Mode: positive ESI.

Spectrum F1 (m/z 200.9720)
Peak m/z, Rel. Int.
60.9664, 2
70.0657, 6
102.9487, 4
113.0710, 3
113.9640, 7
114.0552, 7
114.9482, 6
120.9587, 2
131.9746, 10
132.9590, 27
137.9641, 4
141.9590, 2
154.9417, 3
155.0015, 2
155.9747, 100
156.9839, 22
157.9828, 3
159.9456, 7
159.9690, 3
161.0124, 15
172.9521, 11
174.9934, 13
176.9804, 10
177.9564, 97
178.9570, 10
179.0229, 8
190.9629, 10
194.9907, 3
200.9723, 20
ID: Reads as inorganic or metal-containing ion. (p = 0.80). RT 2.2 min.

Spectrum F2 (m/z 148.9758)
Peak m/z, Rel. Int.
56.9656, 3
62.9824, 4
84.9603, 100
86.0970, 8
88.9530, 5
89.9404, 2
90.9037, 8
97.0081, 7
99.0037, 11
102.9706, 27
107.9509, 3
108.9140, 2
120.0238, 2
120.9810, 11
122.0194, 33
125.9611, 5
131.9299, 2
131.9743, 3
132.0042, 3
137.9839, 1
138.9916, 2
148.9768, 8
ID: Reads as inorganic or metal-containing ion. (p = 0.80). RT 2.2 min.

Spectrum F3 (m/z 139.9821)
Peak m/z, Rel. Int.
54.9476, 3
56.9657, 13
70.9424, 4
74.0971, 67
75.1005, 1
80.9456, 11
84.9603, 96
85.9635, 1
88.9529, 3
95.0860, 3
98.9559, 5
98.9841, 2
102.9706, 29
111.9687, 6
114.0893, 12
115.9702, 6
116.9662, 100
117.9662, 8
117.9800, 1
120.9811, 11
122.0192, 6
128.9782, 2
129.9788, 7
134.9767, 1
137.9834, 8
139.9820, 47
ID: Reads as inorganic or metal-containing ion. (p = 0.80). RT 2.2 min.

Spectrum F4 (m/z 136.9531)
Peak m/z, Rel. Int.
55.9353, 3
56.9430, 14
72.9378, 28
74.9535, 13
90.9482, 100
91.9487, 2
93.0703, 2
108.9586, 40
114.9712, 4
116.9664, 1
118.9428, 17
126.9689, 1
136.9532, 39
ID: Reads as inorganic or metal-containing ion. (p = 0.80). RT 2.2 min.

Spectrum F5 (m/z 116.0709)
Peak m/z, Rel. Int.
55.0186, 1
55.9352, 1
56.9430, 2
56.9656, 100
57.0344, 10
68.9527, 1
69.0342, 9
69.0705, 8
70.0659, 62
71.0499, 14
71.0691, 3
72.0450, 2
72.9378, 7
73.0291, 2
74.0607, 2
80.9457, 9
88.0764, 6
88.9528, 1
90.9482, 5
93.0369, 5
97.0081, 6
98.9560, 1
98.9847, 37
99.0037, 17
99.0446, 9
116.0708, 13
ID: Losses from the precursor: CH3NO to 71.0499, CH2O2 to 70.0659. C5H10NO2+; most likely C5H9NO2 as [M+H]+. No structure assigned. Some main peaks are unassigned, so the spectrum may be mixed. RT 2.1 min.

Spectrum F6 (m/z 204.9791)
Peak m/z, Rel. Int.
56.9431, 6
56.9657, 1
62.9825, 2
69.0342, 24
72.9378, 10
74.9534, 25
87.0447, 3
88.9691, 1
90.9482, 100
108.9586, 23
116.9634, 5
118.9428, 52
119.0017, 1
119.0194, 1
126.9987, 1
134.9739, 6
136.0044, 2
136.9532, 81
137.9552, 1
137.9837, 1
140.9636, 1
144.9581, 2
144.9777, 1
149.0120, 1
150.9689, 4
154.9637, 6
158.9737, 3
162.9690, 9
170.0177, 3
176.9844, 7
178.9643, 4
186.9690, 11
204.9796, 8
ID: Reads as inorganic or metal-containing ion. (p = 0.80). RT 2.1 min.

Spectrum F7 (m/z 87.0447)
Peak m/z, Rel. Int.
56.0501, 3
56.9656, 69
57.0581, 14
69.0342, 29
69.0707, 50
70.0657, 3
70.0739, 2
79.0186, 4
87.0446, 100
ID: Losses from the precursor: H2O to 69.0342. Best ion formula, uncertain: C4H7O2+. This ion alone may not settle the call. RT 2.1 min.

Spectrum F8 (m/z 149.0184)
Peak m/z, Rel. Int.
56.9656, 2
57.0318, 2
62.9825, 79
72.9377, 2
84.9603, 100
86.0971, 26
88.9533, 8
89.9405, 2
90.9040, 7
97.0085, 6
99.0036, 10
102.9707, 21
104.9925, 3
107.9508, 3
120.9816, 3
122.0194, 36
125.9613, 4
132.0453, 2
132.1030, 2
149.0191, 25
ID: Reads as inorganic or metal-containing ion. (p = 0.80). RT 2.1 min.

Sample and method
Sample origin: Equus caballus
Sample: method: dd-MS2 acquisition; health: equine metabolic syndrome (EMS treated group); material: blood plasma
Project: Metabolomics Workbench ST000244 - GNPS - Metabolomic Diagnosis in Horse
